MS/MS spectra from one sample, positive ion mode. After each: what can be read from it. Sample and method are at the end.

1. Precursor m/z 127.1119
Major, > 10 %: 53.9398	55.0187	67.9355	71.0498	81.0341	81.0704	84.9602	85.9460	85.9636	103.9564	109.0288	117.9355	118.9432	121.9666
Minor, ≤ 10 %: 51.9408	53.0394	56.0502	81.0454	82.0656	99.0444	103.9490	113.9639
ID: Ion formula probably C8H15O+. Some main peaks are unassigned, so the spectrum may be mixed. RT 14 s.

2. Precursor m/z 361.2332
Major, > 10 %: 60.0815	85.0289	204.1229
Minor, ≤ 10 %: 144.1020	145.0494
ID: Candidate ion formulas, none certain: C17H33N2O6+ 0.78. If right, neutral C17H32N2O6, [M+H]+. If C17H33N2O6+: fragment formulas: 204.1229 C9H18NO4+, 145.0494 C6H9O4+, 85.0289 C4H5O2+, 60.0815 C3H10N+. RT 26 s.

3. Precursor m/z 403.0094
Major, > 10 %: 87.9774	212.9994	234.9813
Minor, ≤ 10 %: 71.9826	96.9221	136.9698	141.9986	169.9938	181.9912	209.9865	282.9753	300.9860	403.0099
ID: Reads as inorganic or metal-containing ion. RT 27 s.

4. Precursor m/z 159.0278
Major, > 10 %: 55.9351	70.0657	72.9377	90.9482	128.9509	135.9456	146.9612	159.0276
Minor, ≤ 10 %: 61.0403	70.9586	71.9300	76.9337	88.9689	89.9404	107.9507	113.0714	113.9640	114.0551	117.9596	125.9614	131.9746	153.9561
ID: Ion formula probably C5H4N4NaO+. Another ion of the same compound would help confirm this. RT 29 s.

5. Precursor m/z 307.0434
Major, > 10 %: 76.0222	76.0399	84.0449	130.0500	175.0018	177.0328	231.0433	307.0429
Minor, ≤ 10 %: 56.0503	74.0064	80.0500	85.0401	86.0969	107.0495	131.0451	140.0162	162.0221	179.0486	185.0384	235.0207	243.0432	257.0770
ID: Candidate ion formulas, none certain: C8H12N4O7P+ 0.10. Mass differences fit C5H8O4 to 175.0018. By mass alone: 130.0500 C5H8NO3+, 86.0969 C5H12N+, 85.0401 C3H5N2O+, 84.0449 C4H6NO+, 76.0399 C2H6NO2+, 56.0503 C3H6N+. Possible markers: 84.0449 (glutamate or glutamine fragment). RT 34 s.

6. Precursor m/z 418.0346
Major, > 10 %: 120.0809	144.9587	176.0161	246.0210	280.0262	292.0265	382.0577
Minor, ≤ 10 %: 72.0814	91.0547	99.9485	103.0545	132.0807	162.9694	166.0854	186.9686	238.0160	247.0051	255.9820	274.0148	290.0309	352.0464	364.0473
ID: Mass differences fit HCl to 382.0577. By mass alone: 132.0807 C9H10N+, 120.0809 C8H10N+, 91.0547 C7H7+. Possible markers: 120.0809 (phenylalanine immonium). RT 43 s.

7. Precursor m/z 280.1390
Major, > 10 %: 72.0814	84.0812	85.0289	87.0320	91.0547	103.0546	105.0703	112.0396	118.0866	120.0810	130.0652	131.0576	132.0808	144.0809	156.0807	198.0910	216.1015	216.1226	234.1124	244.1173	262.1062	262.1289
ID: Ion formula probably C11H22NO7+. RT 48 s.
Annotated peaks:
  m/z 262.1289 C11H20NO6+ (H2O lost)
  m/z 144.0809 C10H10N+
  m/z 132.0808 C9H10N+
  m/z 130.0652 C9H8N+
  m/z 120.0810 C8H10N+
  m/z 118.0866 C5H12NO2+
  m/z 112.0396 C5H6NO2+
  m/z 105.0703 C8H9+
  m/z 103.0546 C8H7+
  m/z 91.0547 C7H7+
  m/z 85.0289 C4H5O2+
  m/z 84.0812 C5H10N+
  m/z 72.0814 C4H10N+
Candidates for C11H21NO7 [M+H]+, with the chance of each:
  CC(C)C(NC(C=O)C(O)C(O)C(O)CO)C(=O)O, p=27%
  N-(1-Deoxy-1-fructosyl)valine, CC(C)C(NCC1(O)OC(CO)C(O)C1O)C(=O)O, p=9%
  CC(C)C(NCC(=O)C(O)C(O)C(O)CO)C(=O)O, p=5%
  N-(1-deoxy-fructopyranos-1-yl)-valine betaine, CC(C)C(NCC1(O)OCC(O)C(O)C1O)C(=O)O, p=5%
  something else, p=54%

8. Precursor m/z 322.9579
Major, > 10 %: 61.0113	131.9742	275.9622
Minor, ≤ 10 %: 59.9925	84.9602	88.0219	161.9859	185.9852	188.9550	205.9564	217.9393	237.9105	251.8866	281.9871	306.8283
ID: Unknown. RT 155 s.

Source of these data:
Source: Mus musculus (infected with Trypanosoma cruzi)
Acquired on: Q Exactive
Extract: methanol (100%)
Treatment: benznidazole
Latitude and longitude as deposited: 35.19 N, 97.44 W
Material: blood plasma
Method: polar C18, positive mode, Q Exactive
Health: acute Chagas disease
Study: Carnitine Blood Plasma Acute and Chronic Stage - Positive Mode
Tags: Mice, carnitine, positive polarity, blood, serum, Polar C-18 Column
